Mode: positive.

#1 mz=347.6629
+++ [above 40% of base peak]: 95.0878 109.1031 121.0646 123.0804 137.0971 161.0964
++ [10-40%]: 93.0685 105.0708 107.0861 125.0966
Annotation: Small ions: 107.0861 C8H11+, 105.0708 C8H9+. Retention 3.6 min.

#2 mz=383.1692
+++ [above 40% of base peak]: 381.1902 383.1700 [precursor]
++ [10-40%]: 79.0541 [C6H7+] 121.1027 [C9H13+] 321.1689 [C16H26NaO5+ (CH2O3 lost)] 323.1471 [C15H24NaO6+ (C2H4O2 lost)]
+ [below 10%]: 93.0709 [C7H9+] 139.1131 [C9H15O+] 161.1322 [C12H17+] 324.1496
Annotation: Likely formula C17H28O8 ([M+Na]+, ion C17H28NaO8+). Likely class: Carboxylic acids and derivatives. Retention 3.2 min.
Possible structures for C17H28O8 [M+Na]+ (probability): 4,6,8-triacetyloxynonan-2-yl acetate, CC(=O)OC(C)CC(CC(CC(C)OC(C)=O)OC(C)=O)OC(C)=O: 0.25 | [5-acetyloxy-3,3-bis(2-acetyloxyethyl)pentyl] acetate, CC(=O)OCCC(CCOC(C)=O)(CCOC(C)=O)CCOC(C)=O: 0.23 | [(2R,3R,4R,5S)-3,4,5-triacetyloxynonan-2-yl] acetate, CCCCC(OC(C)=O)C(OC(C)=O)C(OC(C)=O)C(C)OC(C)=O: 0.08 | other: 0.44

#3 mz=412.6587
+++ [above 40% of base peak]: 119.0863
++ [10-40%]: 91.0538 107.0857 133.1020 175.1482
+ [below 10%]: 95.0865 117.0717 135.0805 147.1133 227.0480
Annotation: Small ions: 133.1020 C10H13+, 119.0863 C9H11+, 107.0857 C8H11+, 95.0865 C7H11+. Retention 3.7 min.

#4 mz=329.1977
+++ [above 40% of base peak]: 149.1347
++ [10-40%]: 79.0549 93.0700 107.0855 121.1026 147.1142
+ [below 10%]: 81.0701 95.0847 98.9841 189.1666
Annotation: Ion formula C17H29O6+; adduct and structure open. A better scan would help confirm this. Some main peaks are unassigned, so the spectrum may be mixed. Retention 3.5 min.

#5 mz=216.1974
+++ [above 40% of base peak]: 174.1868 [C10H24NO+ (C2H2O lost)] 216.1981 [precursor]
+ [below 10%]: 87.0465 95.0897 115.0761 [C6H11O2+ (C6H15N lost)] 119.0890 156.1747 [C10H22N+ (C2H4O2 lost)] 169.0978 175.1872 198.1867 [C12H24NO+ (H2O lost)]
Annotation: Likely formula C12H25NO2 ([M+H]+, ion C12H26NO2+). A better scan would help confirm this. Retention 3.3 min.
Possible structures for C12H25NO2 [M+H]+ (probability): CC(=O)NCCCCCCCCCCO (in silico): 0.13 | CCCCCCCCN(CCO)C(C)=O (in silico): 0.04 | other: 0.83

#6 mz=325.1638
+++ [above 40% of base peak]: 323.1846 325.1631 [precursor]
++ [10-40%]: 81.0700 [C6H9+] 123.1176 [C9H15+] 265.1423 [C13H22NaO4+ (C2H4O2 lost)]
+ [below 10%]: 124.1218 147.1193 149.0939 [C8H14NaO+ (C7H12O5 lost)] 187.1434 263.1617 [C14H24NaO3+ (CH2O3 lost)]
Annotation: Likely formula C15H26O6 ([M+Na]+, ion C15H26NaO6+). Retention 3.5 min.
Possible structures for C15H26O6 [M+Na]+ (probability): 2,2-bis(acetyloxymethyl)heptyl acetate, CCCCCC(COC(C)=O)(COC(C)=O)COC(C)=O: 0.08 | (3,6-diacetyloxy-2,4-dimethylheptyl) acetate, CC(=O)OCC(C)C(OC(C)=O)C(C)CC(C)OC(C)=O: 0.08 | other: 0.84

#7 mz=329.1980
+++ [above 40% of base peak]: 107.0851 [C8H11+] 149.1336 [C11H17+ (C6H12O6 lost)]
++ [10-40%]: 79.0553 [C6H7+] 91.0547 [C7H7+] 93.0695 [C7H9+] 95.0863 [C7H11+] 121.1031 150.1369 189.1665 190.1729 [C14H22+•]
Annotation: Likely formula C17H28O6 ([M+H]+, ion C17H29O6+). Likely class: Carboxylic acids and derivatives. Retention 3.6 min.

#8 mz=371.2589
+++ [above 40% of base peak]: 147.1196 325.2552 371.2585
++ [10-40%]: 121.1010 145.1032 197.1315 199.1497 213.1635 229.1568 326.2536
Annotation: Ion formula C24H35O3+; adduct and structure open. Retention 3.7 min.

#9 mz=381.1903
+++ [above 40% of base peak]: 381.1900 [precursor]
++ [10-40%]: 121.1024 [C9H13+] 321.1671 [C16H26NaO5+ (C2H4O2 lost)]
+ [below 10%]: 119.0846 121.0683 161.1322 [C12H17+] 261.1542 322.1736 337.2198 379.1734
Annotation: Likely formula C18H30O7 ([M+Na]+, ion C18H30NaO7+). A better scan would help confirm this. Retention 3.3 min.
Possible structures for C18H30O7 [M+Na]+ (probability): 2-[6-(2,4-diacetyloxybutyl)-3-methyloxan-2-yl]ethyl acetate, CC(=O)OCCC(CC1CCC(C)C(CCOC(C)=O)O1)OC(C)=O: 0.14 | other: 0.86

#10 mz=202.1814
+++ [above 40% of base peak]: 174.1864 [C10H24NO+ (CO lost)] 202.1818 [precursor]
++ [10-40%]: 184.1707 [C11H22NO+ (H2O lost)]
+ [below 10%]: 81.0717 90.0559 [C3H8NO2+ (C8H16 lost)] 131.0819 148.9556 156.1418 178.0771 185.1699
Annotation: Likely formula C11H23NO2 ([M+H]+, ion C11H24NO2+). A better scan would help confirm this. Retention 3.1 min.

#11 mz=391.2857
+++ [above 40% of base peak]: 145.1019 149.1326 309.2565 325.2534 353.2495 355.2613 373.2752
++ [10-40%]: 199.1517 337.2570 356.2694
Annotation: Ion formula C24H39O4+; adduct and structure open. Retention 3.6 min.

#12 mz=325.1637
+++ [above 40% of base peak]: 265.1434 [C13H22NaO4+ (C2H4O2 lost)] 325.1641 [precursor]
++ [10-40%]: 81.0697 [C6H9+] 98.9812 123.0816 [C8H11O+] 133.1035 145.1052 205.1579 [C12H22NaO+ (C3H4O5 lost)] 323.1856 323.2354
Annotation: Ion formula probably C15H26NaO6+. A better scan would help confirm this. Retention 3.5 min.

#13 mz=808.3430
+++ [above 40% of base peak]: 808.3426 [precursor]
++ [10-40%]: 347.1058 369.0860 383.0898 384.0952 663.2892 776.3191 [C42H47N3NaO10+ (CH4O lost)]
+ [below 10%]: 749.3324 754.3333 786.3635
Annotation: [M+Na]+ of C43H51N3O11, probably Rifaximin, COC1C=COC2(C)Oc3c(C)c(O)c4c(O)c(c5c(nc6cc(C)ccn65)c4c3C2=O)NC(=O)C(C)=CC=CC(C)C(O)C(C)C(O)C(C)C(OC(C)=O)C1C. Retention 3.6 min.
Possible structures for C43H51N3O11 [M+Na]+ (probability): Rifaximin, COC1C=COC2(C)Oc3c(C)c(O)c4c(O)c(c5c(nc6cc(C)ccn65)c4c3C2=O)NC(=O)C(C)=CC=CC(C)C(O)C(C)C(O)C(C)C(OC(C)=O)C1C: 0.72 | COC1C=COC2(C)Oc3c(C)c(O)c4c(c3C2=O)C(=N)C(Nc2ccccc2)=C(NC(=O)C(C)=CC=CC(C)C(O)C(C)C(O)C(C)C(OC(C)=O)C1C)C4=O: 0.08 | CCc1ccn2c(c1)nc1c3c4c5cc(O)c3c(O)c(c12)NC(=O)C(C)=CC=CC(C)C(O)C(C)C(O)C(C)C(OC(C)=O)C(C)C(OC)C=COC(C)(O5)C4=O: 0.04 | COC1C=COC2(C)Oc3c(C)c(O)c4c(O)c(c5c(nc6c(C)cccn65)c4c3C2=O)NC(=O)C(C)=CC=CC(C)C(O)C(C)C(O)C(C)C(OC(C)=O)C1C: 0.03 | COC1C=COC2(C)Oc3c(C)c(O)c4c(O)c(c5c(nc6ccc(C)cn65)c4c3C2=O)NC(=O)C(C)=CC=CC(C)C(O)C(C)C(O)C(C)C(OC(C)=O)C1C: 0.03 | other: 0.10

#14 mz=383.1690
+++ [above 40% of base peak]: 381.1893 383.1684 [precursor]
++ [10-40%]: 121.1019 [C9H13+] 321.1678 [C16H26NaO5+ (CH2O3 lost)] 323.1461 [C15H24NaO6+ (C2H4O2 lost)]
+ [below 10%]: 79.0548 [C6H7+] 93.0712 [C7H9+] 161.1332 [C12H17+] 263.1260 [C13H20NaO4+ (C4H8O4 lost)] 324.1530
Annotation: Likely formula C17H28O8 ([M+Na]+, ion C17H28NaO8+). Likely class: Carboxylic acids and derivatives. Retention 3.2 min.
Possible structures for C17H28O8 [M+Na]+ (probability): 4,6,8-triacetyloxynonan-2-yl acetate, CC(=O)OC(C)CC(CC(CC(C)OC(C)=O)OC(C)=O)OC(C)=O: 0.25 | [5-acetyloxy-3,3-bis(2-acetyloxyethyl)pentyl] acetate, CC(=O)OCCC(CCOC(C)=O)(CCOC(C)=O)CCOC(C)=O: 0.23 | [(2R,3R,4R,5S)-3,4,5-triacetyloxynonan-2-yl] acetate, CCCCC(OC(C)=O)C(OC(C)=O)C(OC(C)=O)C(C)OC(C)=O: 0.08 | other: 0.44

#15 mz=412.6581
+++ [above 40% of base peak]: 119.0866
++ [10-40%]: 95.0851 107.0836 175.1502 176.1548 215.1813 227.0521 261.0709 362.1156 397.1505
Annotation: Small ions: 119.0866 C9H11+. Retention 3.7 min.

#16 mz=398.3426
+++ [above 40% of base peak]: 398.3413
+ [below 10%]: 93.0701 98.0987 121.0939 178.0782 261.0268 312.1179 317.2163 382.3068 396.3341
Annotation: Ion formula probably C27H44NO+. A better scan would help confirm this. Retention 3.7 min.

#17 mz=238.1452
+++ [above 40% of base peak]: 178.1228 [C11H16NO+ (C2H4O2 lost)] 238.1451 [precursor]
++ [10-40%]: 136.1137 [C9H14N+ (C4H6O3 lost)] 148.0786 162.0917 [C10H12NO+ (C3H8O2 lost)]
+ [below 10%]: 121.0901 137.0974 [C9H13O+ (C4H7NO2 lost)] 150.1270 179.1289 191.1474
Annotation: Likely formula C13H19NO3 ([M+H]+, ion C13H20NO3+). A better scan would help confirm this. Retention 3.3 min.

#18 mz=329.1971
+++ [above 40% of base peak]: 149.1340 [C11H17+ (C6H12O6 lost)]
++ [10-40%]: 79.0542 [C6H7+] 93.0716 [C7H9+] 107.0861 [C8H11+] 121.1012 [C9H13+] 150.1358
+ [below 10%]: 95.0855 [C7H11+] 119.0842 147.1175 [C11H15+ (C6H14O6 lost)] 189.1655 [C14H21+ (C3H8O6 lost)]
Annotation: Likely formula C17H28O6 ([M+H]+, ion C17H29O6+). Likely class: Carboxylic acids and derivatives. Retention 3.6 min.

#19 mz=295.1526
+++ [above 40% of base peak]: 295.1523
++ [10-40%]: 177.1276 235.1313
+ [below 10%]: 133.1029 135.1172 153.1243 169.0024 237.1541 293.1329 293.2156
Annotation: Ion formula probably C14H24NaO5+. Retention 3.2 min.

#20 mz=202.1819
+++ [above 40% of base peak]: 202.1813 [precursor]
++ [10-40%]: 174.1863 [C10H24NO+ (CO lost)] 184.1718 [C11H22NO+ (H2O lost)]
+ [below 10%]: 78.0656 90.0554 [C3H8NO2+ (C8H16 lost)] 156.0317 156.1776 172.0760 175.1905 185.1727
Annotation: Likely formula C11H23NO2 ([M+H]+, ion C11H24NO2+). A better scan would help confirm this. Retention 3.2 min.

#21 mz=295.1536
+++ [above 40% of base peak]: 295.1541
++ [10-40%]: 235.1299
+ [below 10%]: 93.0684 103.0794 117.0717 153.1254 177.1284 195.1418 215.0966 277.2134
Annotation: Ion formula probably C14H24NaO5+. A better scan would help confirm this. Retention 3.2 min.

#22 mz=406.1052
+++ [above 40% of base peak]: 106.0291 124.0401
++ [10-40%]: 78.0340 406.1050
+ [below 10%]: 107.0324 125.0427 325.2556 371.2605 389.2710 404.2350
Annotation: Ranked ion formulas (unconfirmed): C21H16N3O6+ (score 0.14, explains 71%). Small ions: 78.0340 C5H4N+. Retention 3.1 min.

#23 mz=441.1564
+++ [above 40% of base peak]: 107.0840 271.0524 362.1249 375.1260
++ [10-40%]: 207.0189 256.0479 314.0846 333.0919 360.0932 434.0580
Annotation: No annotation. Retention 3.7 min.

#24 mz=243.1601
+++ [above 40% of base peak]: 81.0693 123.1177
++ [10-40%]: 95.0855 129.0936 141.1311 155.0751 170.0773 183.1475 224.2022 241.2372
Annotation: Ion formula probably C13H23O4+. Retention 3.5 min.

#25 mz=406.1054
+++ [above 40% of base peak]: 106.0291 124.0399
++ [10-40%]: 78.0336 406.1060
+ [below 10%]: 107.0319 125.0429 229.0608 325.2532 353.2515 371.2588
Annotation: Ranked ion formulas (unconfirmed): C21H16N3O6+ (score 0.10, explains 73%). Retention 3.1 min.

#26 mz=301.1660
+++ [above 40% of base peak]: 79.0547 [C6H7+] 93.0695 [C7H9+] 121.1022 [C9H13+ (C6H12O6 lost)]
++ [10-40%]: 161.1339 [C12H17+ (C3H8O6 lost)] 179.1443 [C12H19O+ (C3H6O5 lost)]
+ [below 10%]: 91.0550 [C7H7+] 119.0856 [C9H11+ (C6H14O6 lost)] 255.0687 282.2233 283.0577
Annotation: Likely formula C15H24O6 ([M+H]+, ion C15H25O6+). Retention 3.2 min.

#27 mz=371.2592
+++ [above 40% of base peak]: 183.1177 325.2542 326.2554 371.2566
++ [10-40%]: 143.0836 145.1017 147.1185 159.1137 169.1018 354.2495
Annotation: Ion formula C24H35O3+; adduct and structure open. Retention 3.7 min.

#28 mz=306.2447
+++ [above 40% of base peak]: 306.2459 [precursor]
++ [10-40%]: 80.0497 [C5H6N+]
+ [below 10%]: 83.0840 97.1025 [C7H13+] 129.0920 [C7H13O2+ (C12H19N lost)] 145.0609 175.1176 182.1098 251.2031 [C16H27O2+ (C3H5N lost)] 261.1905
Annotation: Ion formula probably C19H32NO2+. Retention 3.3 min.

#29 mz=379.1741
+++ [above 40% of base peak]: 379.1743 [precursor]
++ [10-40%]: 319.1532 [C16H24NaO5+ (C2H4O2 lost)]
+ [below 10%]: 93.0741 121.1023 [C9H13+] 144.0925 199.1090 [C12H16NaO+ (C6H12O6 lost)] 215.0746 240.1703 259.1295 320.1536
Annotation: Ion formula probably C18H28NaO7+. Retention 3.2 min.

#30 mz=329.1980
+++ [above 40% of base peak]: 149.1331 [C11H17+ (C6H12O6 lost)]
++ [10-40%]: 79.0546 [C6H7+] 81.0712 [C6H9+] 85.0653 [C5H9O+] 93.0705 [C7H9+] 95.0865 [C7H11+] 107.0854 [C8H11+] 121.1016 [C9H13+] 133.1012 [C10H13+ (C7H16O6 lost)] 189.1662
Annotation: Likely formula C17H28O6 ([M+H]+, ion C17H29O6+). Retention 3.6 min.

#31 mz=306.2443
+++ [above 40% of base peak]: 306.2437 [precursor]
++ [10-40%]: 80.0497 [C5H6N+]
+ [below 10%]: 81.0372 81.0553 114.0561 [C5H8NO2+ (C14H24 lost)] 115.0552 [C9H7+ (C10H25NO2 lost)] 149.0997 161.1326 [C12H17+ (C7H15NO2 lost)] 195.0189 247.1367
Annotation: Ion formula probably C19H32NO2+. Retention 3.3 min.

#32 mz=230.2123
+++ [above 40% of base peak]: 202.2163 [C12H28NO+ (CO lost)] 230.2138 [precursor]
++ [10-40%]: 203.2223 213.2064
+ [below 10%]: 212.1934
Annotation: Likely formula C13H27NO2 ([M+H]+, ion C13H28NO2+). Retention 3.7 min.

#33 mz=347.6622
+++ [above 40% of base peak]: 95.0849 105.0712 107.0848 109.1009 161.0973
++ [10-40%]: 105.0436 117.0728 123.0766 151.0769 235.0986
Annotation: Small ions: 105.0712 C8H9+. Retention 3.7 min.

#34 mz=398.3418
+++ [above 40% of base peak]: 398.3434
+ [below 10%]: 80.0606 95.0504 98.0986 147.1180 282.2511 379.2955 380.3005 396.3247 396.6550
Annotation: Ion formula probably C27H44NO+. Retention 3.7 min.

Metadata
Sample origin: Homo sapiens
MS platform: maXis
Preparation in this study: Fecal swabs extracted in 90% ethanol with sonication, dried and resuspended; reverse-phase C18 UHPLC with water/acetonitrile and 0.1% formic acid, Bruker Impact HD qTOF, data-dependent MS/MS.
Extract: 90% ethanol
Material: feces (swab extract)
Title: AMG 500 09202016
